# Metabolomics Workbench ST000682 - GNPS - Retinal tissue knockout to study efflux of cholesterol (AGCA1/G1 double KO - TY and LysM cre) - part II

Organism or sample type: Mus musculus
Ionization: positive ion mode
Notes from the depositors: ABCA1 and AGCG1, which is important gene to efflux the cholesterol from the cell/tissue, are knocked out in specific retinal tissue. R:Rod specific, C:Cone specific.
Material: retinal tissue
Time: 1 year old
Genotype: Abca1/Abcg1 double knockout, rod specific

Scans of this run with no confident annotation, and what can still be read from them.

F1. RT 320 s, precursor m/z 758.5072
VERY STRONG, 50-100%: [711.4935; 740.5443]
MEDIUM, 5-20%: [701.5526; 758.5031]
A weak lead: PC O-34:6, C42H74NO7P, [M+Na]+. This ion alone may not settle the call.
Peak formulas, by exact mass: m/z 711.4935 C41H71NNaO5P+•; m/z 758.5031 C42H74NNaO7P+ (precursor)

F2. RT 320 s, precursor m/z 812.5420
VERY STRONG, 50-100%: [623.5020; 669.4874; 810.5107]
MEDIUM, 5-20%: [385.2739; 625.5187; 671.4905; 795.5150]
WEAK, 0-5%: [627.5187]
Ion formula probably C44H79NO10P+. This scan alone may not settle the call.
Peak formulas, by exact mass: m/z 385.2739 C25H37O3+; m/z 627.5187 C37H71O7+; m/z 795.5150 C44H76O10P+

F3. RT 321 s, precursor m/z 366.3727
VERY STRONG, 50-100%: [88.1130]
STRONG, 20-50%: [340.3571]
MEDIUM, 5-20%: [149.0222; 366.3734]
Formula candidates: C24H48NO+ (score 0.89, explains 77%). If right, neutral C24H47NO, [M+H]+. If C24H48NO+: main product ions: 340.3571 C22H46NO+, 88.1130 C5H14N+. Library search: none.

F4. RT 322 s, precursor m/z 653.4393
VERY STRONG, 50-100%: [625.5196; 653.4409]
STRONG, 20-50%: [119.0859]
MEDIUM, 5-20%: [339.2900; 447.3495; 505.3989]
Ion formula probably C40H61O7+. This ion alone may not settle the call.

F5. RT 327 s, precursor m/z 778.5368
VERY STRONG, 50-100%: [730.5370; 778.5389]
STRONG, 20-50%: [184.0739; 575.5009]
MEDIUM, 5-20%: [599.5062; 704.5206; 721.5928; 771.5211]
Ion formula probably C44H77NO8P+.

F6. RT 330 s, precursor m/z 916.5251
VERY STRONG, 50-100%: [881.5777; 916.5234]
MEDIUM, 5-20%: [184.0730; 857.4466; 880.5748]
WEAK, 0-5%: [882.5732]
Ion formula probably C52H80KNO8P+. This ion alone may not settle the call. Much of the strong signal is not assigned to this ion.

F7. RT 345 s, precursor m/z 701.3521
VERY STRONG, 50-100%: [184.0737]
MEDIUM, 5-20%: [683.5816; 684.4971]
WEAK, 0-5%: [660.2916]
Formula candidates: C37H51F2N4O5S+ (score 0.19, explains 56%). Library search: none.

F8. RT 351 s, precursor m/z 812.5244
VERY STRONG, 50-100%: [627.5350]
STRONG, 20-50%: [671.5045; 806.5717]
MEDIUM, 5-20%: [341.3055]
Ion formula probably C47H75NO8P+. This scan alone may not settle the call.
Peak formulas, by exact mass: m/z 341.3055 C21H41O3+; m/z 627.5350 C41H71O4+; m/z 671.5045 C45H67O4+

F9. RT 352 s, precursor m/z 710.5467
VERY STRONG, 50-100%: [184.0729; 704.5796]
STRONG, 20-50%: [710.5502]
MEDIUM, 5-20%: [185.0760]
Ion formula probably C39H78NNaO6P+. This ion alone may not settle the call. Much of the strong signal is not assigned to this ion.

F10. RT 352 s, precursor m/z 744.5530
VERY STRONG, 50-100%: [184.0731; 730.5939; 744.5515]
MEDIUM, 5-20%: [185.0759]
The ion is C41H79NO8P+.

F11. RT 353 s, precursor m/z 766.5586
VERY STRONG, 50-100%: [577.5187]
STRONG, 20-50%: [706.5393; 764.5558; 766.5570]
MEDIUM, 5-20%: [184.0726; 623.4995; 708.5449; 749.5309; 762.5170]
Ion formula probably C40H81NO10P+. Class: Glycerophospholipids.
Peak formulas, by exact mass: m/z 184.0726 C5H15NO4P+; m/z 577.5187 C37H69O4+; m/z 623.4995 C34H72O7P+; m/z 706.5393 C38H77NO8P+; m/z 749.5309 C40H78O10P+; m/z 766.5570 C40H81NO10P+ (precursor)

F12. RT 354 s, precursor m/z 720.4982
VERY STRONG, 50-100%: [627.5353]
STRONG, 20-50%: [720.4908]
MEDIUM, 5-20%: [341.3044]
Ion formula probably C41H71NO7P+. This ion alone may not settle the call.
Peak formulas, by exact mass: m/z 341.3044 C21H41O3+; m/z 627.5353 C41H71O4+; m/z 720.4908 C41H71NO7P+ (precursor)

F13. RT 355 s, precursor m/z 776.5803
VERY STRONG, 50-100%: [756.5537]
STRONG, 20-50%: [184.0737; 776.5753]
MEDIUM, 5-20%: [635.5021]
Ion formula probably C42H83NO9P+. This scan alone may not settle the call.

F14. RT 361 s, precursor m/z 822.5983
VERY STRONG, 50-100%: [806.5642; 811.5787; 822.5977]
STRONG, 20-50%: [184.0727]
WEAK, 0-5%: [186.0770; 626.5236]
Ion formula probably C47H85NO8P+. This scan alone may not settle the call.

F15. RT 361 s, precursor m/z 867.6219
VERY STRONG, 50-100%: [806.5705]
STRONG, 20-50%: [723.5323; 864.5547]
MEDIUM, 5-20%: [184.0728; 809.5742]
Probably PC 40:6;O, C48H84NO9P, as [M+NH4]+.
Peak formulas, by exact mass: m/z 184.0728 C5H15NO4P+; m/z 723.5323 C42H76O7P+; m/z 806.5705 C46H81NO8P+

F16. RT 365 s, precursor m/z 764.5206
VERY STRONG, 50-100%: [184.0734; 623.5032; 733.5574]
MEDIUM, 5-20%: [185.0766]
The ion is C43H75NO8P+. Class: Glycerophospholipids.
Peak formulas, by exact mass: m/z 184.0734 C5H15NO4P+; m/z 623.5032 C41H67O4+

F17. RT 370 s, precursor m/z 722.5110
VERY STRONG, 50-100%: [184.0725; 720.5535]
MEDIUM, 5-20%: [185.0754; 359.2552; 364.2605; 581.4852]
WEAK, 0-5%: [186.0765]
Ion formula probably C41H73NO7P+.

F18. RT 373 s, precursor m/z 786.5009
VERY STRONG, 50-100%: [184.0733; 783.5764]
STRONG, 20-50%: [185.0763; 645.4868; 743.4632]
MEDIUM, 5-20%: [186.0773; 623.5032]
Ion formula probably C43H74NNaO8P+. Class: Glycerophospholipids.
Peak formulas, by exact mass: m/z 743.4632 C41H69NaO8P+

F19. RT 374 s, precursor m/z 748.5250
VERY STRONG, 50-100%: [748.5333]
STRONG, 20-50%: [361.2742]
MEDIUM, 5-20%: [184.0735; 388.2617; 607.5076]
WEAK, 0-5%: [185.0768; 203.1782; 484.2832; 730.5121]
Precursor loses C2H8NO4P to 607.5076. Formula candidates: C41H76NNaO7P+ (score 0.26, explains 93%); C45H70N3O6+ (score 0.12, explains 94%). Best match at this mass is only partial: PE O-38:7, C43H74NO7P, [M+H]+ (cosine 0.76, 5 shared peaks). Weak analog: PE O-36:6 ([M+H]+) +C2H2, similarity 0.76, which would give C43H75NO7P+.
